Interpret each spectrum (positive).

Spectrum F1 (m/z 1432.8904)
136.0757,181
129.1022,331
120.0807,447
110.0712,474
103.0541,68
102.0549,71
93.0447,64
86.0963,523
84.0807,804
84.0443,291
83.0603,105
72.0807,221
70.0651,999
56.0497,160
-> By mass alone: 136.0757 C8H10NO+, 129.1022 C6H13N2O+, 120.0807 C8H10N+, 110.0712 C5H8N3+, 103.0541 C8H7+, 102.0549 C4H8NO2+, 93.0447 C5H5N2+, 86.0963 C5H12N+, 84.0807 C5H10N+, 84.0443 C4H6NO+, 83.0603 C4H7N2+, 72.0807 C4H10N+, 70.0651 C4H8N+, 56.0497 C3H6N+. RT 296 s.

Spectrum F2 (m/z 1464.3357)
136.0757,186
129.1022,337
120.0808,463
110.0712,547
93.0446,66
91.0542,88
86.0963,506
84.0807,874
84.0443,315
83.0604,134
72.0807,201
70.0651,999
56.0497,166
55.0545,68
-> By mass alone: 136.0757 C8H10NO+, 129.1022 C6H13N2O+, 120.0808 C8H10N+, 110.0712 C5H8N3+, 93.0446 C5H5N2+, 91.0542 C7H7+, 86.0963 C5H12N+, 84.0807 C5H10N+, 84.0443 C4H6NO+, 83.0604 C4H7N2+, 72.0807 C4H10N+, 70.0651 C4H8N+, 56.0497 C3H6N+, 55.0545 C4H7+. RT 297 s.

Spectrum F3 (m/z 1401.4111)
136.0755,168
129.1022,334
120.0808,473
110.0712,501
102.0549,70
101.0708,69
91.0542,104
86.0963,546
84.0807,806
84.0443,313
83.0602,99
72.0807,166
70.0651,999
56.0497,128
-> By mass alone: 136.0755 C8H10NO+, 129.1022 C6H13N2O+, 120.0808 C8H10N+, 110.0712 C5H8N3+, 102.0549 C4H8NO2+, 101.0708 C4H9N2O+, 91.0542 C7H7+, 86.0963 C5H12N+, 84.0807 C5H10N+, 84.0443 C4H6NO+, 83.0602 C4H7N2+, 72.0807 C4H10N+, 70.0651 C4H8N+, 56.0497 C3H6N+. RT 297 s.

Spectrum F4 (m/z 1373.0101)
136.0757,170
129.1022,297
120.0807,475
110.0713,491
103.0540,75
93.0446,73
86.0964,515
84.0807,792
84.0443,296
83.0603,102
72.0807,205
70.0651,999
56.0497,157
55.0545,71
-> By mass alone: 136.0757 C8H10NO+, 129.1022 C6H13N2O+, 120.0807 C8H10N+, 110.0713 C5H8N3+, 103.0540 C8H7+, 93.0446 C5H5N2+, 86.0964 C5H12N+, 84.0807 C5H10N+, 84.0443 C4H6NO+, 83.0603 C4H7N2+, 72.0807 C4H10N+, 70.0651 C4H8N+, 56.0497 C3H6N+, 55.0545 C4H7+. RT 297 s.

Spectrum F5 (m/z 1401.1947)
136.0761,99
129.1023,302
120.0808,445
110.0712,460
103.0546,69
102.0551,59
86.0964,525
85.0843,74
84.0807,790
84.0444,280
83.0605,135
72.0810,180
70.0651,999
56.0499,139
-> By mass alone: 136.0761 C8H10NO+, 129.1023 C6H13N2O+, 120.0808 C8H10N+, 110.0712 C5H8N3+, 103.0546 C8H7+, 102.0551 C4H8NO2+, 86.0964 C5H12N+, 84.0807 C5H10N+, 84.0444 C4H6NO+, 83.0605 C4H7N2+, 72.0810 C4H10N+, 70.0651 C4H8N+, 56.0499 C3H6N+. RT 297 s.

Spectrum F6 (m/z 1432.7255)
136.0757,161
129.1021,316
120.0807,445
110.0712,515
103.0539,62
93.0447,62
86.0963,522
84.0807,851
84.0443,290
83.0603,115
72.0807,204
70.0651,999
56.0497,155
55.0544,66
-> By mass alone: 136.0757 C8H10NO+, 129.1021 C6H13N2O+, 120.0807 C8H10N+, 110.0712 C5H8N3+, 103.0539 C8H7+, 93.0447 C5H5N2+, 86.0963 C5H12N+, 84.0807 C5H10N+, 84.0443 C4H6NO+, 83.0603 C4H7N2+, 72.0807 C4H10N+, 70.0651 C4H8N+, 56.0497 C3H6N+, 55.0544 C4H7+. RT 297 s.

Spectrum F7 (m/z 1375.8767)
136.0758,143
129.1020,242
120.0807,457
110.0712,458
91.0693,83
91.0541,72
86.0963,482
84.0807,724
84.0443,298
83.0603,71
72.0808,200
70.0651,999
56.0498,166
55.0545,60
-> By mass alone: 136.0758 C8H10NO+, 129.1020 C6H13N2O+, 120.0807 C8H10N+, 110.0712 C5H8N3+, 91.0541 C7H7+, 86.0963 C5H12N+, 84.0807 C5H10N+, 84.0443 C4H6NO+, 83.0603 C4H7N2+, 72.0808 C4H10N+, 70.0651 C4H8N+, 56.0498 C3H6N+, 55.0545 C4H7+. RT 297 s.

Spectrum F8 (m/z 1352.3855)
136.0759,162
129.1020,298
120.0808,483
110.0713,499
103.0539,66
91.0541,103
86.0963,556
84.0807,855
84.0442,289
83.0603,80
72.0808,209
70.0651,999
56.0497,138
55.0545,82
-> By mass alone: 136.0759 C8H10NO+, 129.1020 C6H13N2O+, 120.0808 C8H10N+, 110.0713 C5H8N3+, 103.0539 C8H7+, 91.0541 C7H7+, 86.0963 C5H12N+, 84.0807 C5H10N+, 84.0442 C4H6NO+, 83.0603 C4H7N2+, 72.0808 C4H10N+, 70.0651 C4H8N+, 56.0497 C3H6N+, 55.0545 C4H7+. RT 298 s.

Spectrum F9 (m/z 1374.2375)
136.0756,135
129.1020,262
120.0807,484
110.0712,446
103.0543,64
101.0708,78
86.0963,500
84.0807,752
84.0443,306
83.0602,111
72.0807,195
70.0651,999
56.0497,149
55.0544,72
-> By mass alone: 136.0756 C8H10NO+, 129.1020 C6H13N2O+, 120.0807 C8H10N+, 110.0712 C5H8N3+, 103.0543 C8H7+, 101.0708 C4H9N2O+, 86.0963 C5H12N+, 84.0807 C5H10N+, 84.0443 C4H6NO+, 83.0602 C4H7N2+, 72.0807 C4H10N+, 70.0651 C4H8N+, 56.0497 C3H6N+, 55.0544 C4H7+. RT 298 s.

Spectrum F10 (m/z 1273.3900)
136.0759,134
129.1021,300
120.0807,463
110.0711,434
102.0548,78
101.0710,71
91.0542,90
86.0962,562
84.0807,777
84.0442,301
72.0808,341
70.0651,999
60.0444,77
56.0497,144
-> By mass alone: 136.0759 C8H10NO+, 129.1021 C6H13N2O+, 120.0807 C8H10N+, 110.0711 C5H8N3+, 102.0548 C4H8NO2+, 101.0710 C4H9N2O+, 91.0542 C7H7+, 86.0962 C5H12N+, 84.0807 C5H10N+, 84.0442 C4H6NO+, 72.0808 C4H10N+, 70.0651 C4H8N+, 60.0444 C2H6NO+, 56.0497 C3H6N+. RT 298 s.

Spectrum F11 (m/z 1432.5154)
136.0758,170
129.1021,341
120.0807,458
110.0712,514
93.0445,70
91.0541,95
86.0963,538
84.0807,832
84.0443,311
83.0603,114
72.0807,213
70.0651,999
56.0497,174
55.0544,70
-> By mass alone: 136.0758 C8H10NO+, 129.1021 C6H13N2O+, 120.0807 C8H10N+, 110.0712 C5H8N3+, 93.0445 C5H5N2+, 91.0541 C7H7+, 86.0963 C5H12N+, 84.0807 C5H10N+, 84.0443 C4H6NO+, 83.0603 C4H7N2+, 72.0807 C4H10N+, 70.0651 C4H8N+, 56.0497 C3H6N+, 55.0544 C4H7+. RT 299 s.

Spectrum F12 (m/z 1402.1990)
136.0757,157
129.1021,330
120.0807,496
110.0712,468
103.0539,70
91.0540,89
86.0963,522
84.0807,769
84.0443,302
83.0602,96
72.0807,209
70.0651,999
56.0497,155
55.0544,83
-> By mass alone: 136.0757 C8H10NO+, 129.1021 C6H13N2O+, 120.0807 C8H10N+, 110.0712 C5H8N3+, 103.0539 C8H7+, 91.0540 C7H7+, 86.0963 C5H12N+, 84.0807 C5H10N+, 84.0443 C4H6NO+, 83.0602 C4H7N2+, 72.0807 C4H10N+, 70.0651 C4H8N+, 56.0497 C3H6N+, 55.0544 C4H7+. RT 299 s.

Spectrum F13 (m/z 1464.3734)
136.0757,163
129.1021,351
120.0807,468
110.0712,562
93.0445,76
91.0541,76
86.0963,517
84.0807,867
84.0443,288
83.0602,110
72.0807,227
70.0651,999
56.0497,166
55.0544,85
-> By mass alone: 136.0757 C8H10NO+, 129.1021 C6H13N2O+, 120.0807 C8H10N+, 110.0712 C5H8N3+, 93.0445 C5H5N2+, 91.0541 C7H7+, 86.0963 C5H12N+, 84.0807 C5H10N+, 84.0443 C4H6NO+, 83.0602 C4H7N2+, 72.0807 C4H10N+, 70.0651 C4H8N+, 56.0497 C3H6N+, 55.0544 C4H7+. RT 299 s.

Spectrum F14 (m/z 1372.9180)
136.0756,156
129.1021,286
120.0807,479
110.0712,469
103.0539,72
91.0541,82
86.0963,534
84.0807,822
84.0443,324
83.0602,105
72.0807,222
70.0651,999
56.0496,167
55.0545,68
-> By mass alone: 136.0756 C8H10NO+, 129.1021 C6H13N2O+, 120.0807 C8H10N+, 110.0712 C5H8N3+, 103.0539 C8H7+, 91.0541 C7H7+, 86.0963 C5H12N+, 84.0807 C5H10N+, 84.0443 C4H6NO+, 83.0602 C4H7N2+, 72.0807 C4H10N+, 70.0651 C4H8N+, 56.0496 C3H6N+, 55.0545 C4H7+. RT 299 s.

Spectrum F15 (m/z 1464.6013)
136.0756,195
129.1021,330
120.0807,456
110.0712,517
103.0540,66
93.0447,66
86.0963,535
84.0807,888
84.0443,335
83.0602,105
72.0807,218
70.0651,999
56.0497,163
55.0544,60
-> By mass alone: 136.0756 C8H10NO+, 129.1021 C6H13N2O+, 120.0807 C8H10N+, 110.0712 C5H8N3+, 103.0540 C8H7+, 93.0447 C5H5N2+, 86.0963 C5H12N+, 84.0807 C5H10N+, 84.0443 C4H6NO+, 83.0602 C4H7N2+, 72.0807 C4H10N+, 70.0651 C4H8N+, 56.0497 C3H6N+, 55.0544 C4H7+. RT 299 s.

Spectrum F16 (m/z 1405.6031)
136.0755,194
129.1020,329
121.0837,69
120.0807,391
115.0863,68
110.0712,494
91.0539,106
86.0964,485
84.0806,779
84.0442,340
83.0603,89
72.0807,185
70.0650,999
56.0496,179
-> By mass alone: 136.0755 C8H10NO+, 129.1020 C6H13N2O+, 120.0807 C8H10N+, 115.0863 C5H11N2O+, 110.0712 C5H8N3+, 91.0539 C7H7+, 86.0964 C5H12N+, 84.0806 C5H10N+, 84.0442 C4H6NO+, 83.0603 C4H7N2+, 72.0807 C4H10N+, 70.0650 C4H8N+, 56.0496 C3H6N+. RT 300 s.

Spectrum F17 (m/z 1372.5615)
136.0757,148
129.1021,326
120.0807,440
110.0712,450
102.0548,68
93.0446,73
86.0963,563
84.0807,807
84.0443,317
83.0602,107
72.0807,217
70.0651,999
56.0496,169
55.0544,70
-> By mass alone: 136.0757 C8H10NO+, 129.1021 C6H13N2O+, 120.0807 C8H10N+, 110.0712 C5H8N3+, 102.0548 C4H8NO2+, 93.0446 C5H5N2+, 86.0963 C5H12N+, 84.0807 C5H10N+, 84.0443 C4H6NO+, 83.0602 C4H7N2+, 72.0807 C4H10N+, 70.0651 C4H8N+, 56.0496 C3H6N+, 55.0544 C4H7+. RT 300 s.

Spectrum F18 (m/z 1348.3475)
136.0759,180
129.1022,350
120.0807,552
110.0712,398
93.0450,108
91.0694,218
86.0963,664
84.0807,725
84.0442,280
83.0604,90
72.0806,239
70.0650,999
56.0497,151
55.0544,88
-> By mass alone: 136.0759 C8H10NO+, 129.1022 C6H13N2O+, 120.0807 C8H10N+, 110.0712 C5H8N3+, 93.0450 C5H5N2+, 86.0963 C5H12N+, 84.0807 C5H10N+, 84.0442 C4H6NO+, 83.0604 C4H7N2+, 72.0806 C4H10N+, 70.0650 C4H8N+, 56.0497 C3H6N+, 55.0544 C4H7+. RT 301 s.

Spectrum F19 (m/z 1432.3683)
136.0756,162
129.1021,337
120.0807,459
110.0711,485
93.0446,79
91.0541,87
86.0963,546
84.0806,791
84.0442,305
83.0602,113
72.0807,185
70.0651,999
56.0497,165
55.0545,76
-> By mass alone: 136.0756 C8H10NO+, 129.1021 C6H13N2O+, 120.0807 C8H10N+, 110.0711 C5H8N3+, 93.0446 C5H5N2+, 91.0541 C7H7+, 86.0963 C5H12N+, 84.0806 C5H10N+, 84.0442 C4H6NO+, 83.0602 C4H7N2+, 72.0807 C4H10N+, 70.0651 C4H8N+, 56.0497 C3H6N+, 55.0545 C4H7+. RT 301 s.

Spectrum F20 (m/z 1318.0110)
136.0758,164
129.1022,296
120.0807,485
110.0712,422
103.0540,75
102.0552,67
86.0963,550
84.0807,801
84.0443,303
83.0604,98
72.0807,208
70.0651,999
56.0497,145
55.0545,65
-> By mass alone: 136.0758 C8H10NO+, 129.1022 C6H13N2O+, 120.0807 C8H10N+, 110.0712 C5H8N3+, 103.0540 C8H7+, 102.0552 C4H8NO2+, 86.0963 C5H12N+, 84.0807 C5H10N+, 84.0443 C4H6NO+, 83.0604 C4H7N2+, 72.0807 C4H10N+, 70.0651 C4H8N+, 56.0497 C3H6N+, 55.0545 C4H7+. RT 301 s.

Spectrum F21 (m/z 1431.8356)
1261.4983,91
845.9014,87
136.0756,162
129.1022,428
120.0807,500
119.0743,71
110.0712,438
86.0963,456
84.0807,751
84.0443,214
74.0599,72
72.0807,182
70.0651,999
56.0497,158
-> By mass alone: 136.0756 C8H10NO+, 129.1022 C6H13N2O+, 120.0807 C8H10N+, 110.0712 C5H8N3+, 86.0963 C5H12N+, 84.0807 C5H10N+, 84.0443 C4H6NO+, 74.0599 C3H8NO+, 72.0807 C4H10N+, 70.0651 C4H8N+, 56.0497 C3H6N+. RT 301 s.

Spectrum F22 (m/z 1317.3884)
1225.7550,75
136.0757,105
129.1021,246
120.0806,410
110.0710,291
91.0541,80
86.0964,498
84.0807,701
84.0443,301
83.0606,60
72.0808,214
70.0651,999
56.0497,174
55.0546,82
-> By mass alone: 136.0757 C8H10NO+, 129.1021 C6H13N2O+, 120.0806 C8H10N+, 110.0710 C5H8N3+, 91.0541 C7H7+, 86.0964 C5H12N+, 84.0807 C5H10N+, 84.0443 C4H6NO+, 83.0606 C4H7N2+, 72.0808 C4H10N+, 70.0651 C4H8N+, 56.0497 C3H6N+, 55.0546 C4H7+. RT 302 s.

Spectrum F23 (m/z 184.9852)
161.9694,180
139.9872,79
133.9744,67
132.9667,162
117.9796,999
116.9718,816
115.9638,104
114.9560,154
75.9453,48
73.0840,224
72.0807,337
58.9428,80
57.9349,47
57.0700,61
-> Likely inorganic or metal-containing ion. Estimated probability 0.80. RT 302 s.

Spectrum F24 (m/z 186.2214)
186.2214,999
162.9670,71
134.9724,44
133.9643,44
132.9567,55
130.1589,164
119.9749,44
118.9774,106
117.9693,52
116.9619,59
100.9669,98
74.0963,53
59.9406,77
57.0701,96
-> Composition C12H28N+; not identified further. RT 303 s.

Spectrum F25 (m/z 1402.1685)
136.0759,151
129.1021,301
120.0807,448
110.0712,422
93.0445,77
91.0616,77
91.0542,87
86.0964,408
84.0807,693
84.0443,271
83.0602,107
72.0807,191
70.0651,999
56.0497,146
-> By mass alone: 136.0759 C8H10NO+, 129.1021 C6H13N2O+, 120.0807 C8H10N+, 110.0712 C5H8N3+, 93.0445 C5H5N2+, 91.0542 C7H7+, 86.0964 C5H12N+, 84.0807 C5H10N+, 84.0443 C4H6NO+, 83.0602 C4H7N2+, 72.0807 C4H10N+, 70.0651 C4H8N+, 56.0497 C3H6N+. RT 303 s.

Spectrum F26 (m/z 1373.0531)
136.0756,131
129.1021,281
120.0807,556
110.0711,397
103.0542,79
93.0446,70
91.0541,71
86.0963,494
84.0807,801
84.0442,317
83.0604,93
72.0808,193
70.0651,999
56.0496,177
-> By mass alone: 136.0756 C8H10NO+, 129.1021 C6H13N2O+, 120.0807 C8H10N+, 110.0711 C5H8N3+, 103.0542 C8H7+, 93.0446 C5H5N2+, 91.0541 C7H7+, 86.0963 C5H12N+, 84.0807 C5H10N+, 84.0442 C4H6NO+, 83.0604 C4H7N2+, 72.0808 C4H10N+, 70.0651 C4H8N+, 56.0496 C3H6N+. RT 303 s.

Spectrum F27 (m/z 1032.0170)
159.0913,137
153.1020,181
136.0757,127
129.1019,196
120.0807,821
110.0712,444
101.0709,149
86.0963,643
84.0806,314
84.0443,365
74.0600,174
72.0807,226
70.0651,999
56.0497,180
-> By mass alone: 159.0913 C10H11N2+, 153.1020 C8H13N2O+, 136.0757 C8H10NO+, 129.1019 C6H13N2O+, 120.0807 C8H10N+, 110.0712 C5H8N3+, 101.0709 C4H9N2O+, 86.0963 C5H12N+, 84.0806 C5H10N+, 84.0443 C4H6NO+, 74.0600 C3H8NO+, 72.0807 C4H10N+, 70.0651 C4H8N+, 56.0497 C3H6N+. RT 304 s.

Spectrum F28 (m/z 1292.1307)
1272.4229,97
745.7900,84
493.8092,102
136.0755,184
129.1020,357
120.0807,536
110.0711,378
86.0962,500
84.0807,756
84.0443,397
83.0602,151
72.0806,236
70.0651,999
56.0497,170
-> By mass alone: 136.0755 C8H10NO+, 129.1020 C6H13N2O+, 120.0807 C8H10N+, 110.0711 C5H8N3+, 86.0962 C5H12N+, 84.0807 C5H10N+, 84.0443 C4H6NO+, 83.0602 C4H7N2+, 72.0806 C4H10N+, 70.0651 C4H8N+, 56.0497 C3H6N+. RT 304 s.

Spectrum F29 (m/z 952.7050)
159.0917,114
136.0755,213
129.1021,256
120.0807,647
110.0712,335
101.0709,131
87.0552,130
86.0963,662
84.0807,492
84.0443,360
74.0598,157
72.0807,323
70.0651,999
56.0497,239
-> By mass alone: 159.0917 C10H11N2+, 136.0755 C8H10NO+, 129.1021 C6H13N2O+, 120.0807 C8H10N+, 110.0712 C5H8N3+, 101.0709 C4H9N2O+, 87.0552 C3H7N2O+, 86.0963 C5H12N+, 84.0807 C5H10N+, 84.0443 C4H6NO+, 74.0598 C3H8NO+, 72.0807 C4H10N+, 70.0651 C4H8N+, 56.0497 C3H6N+. RT 304 s.

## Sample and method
Organism: Mus musculus
Acquired on: Q Exactive
Sample: material: ileum; genotype: Baat knockout; extract: 70% methanol
Project: BAAT knockout mouse metabolome
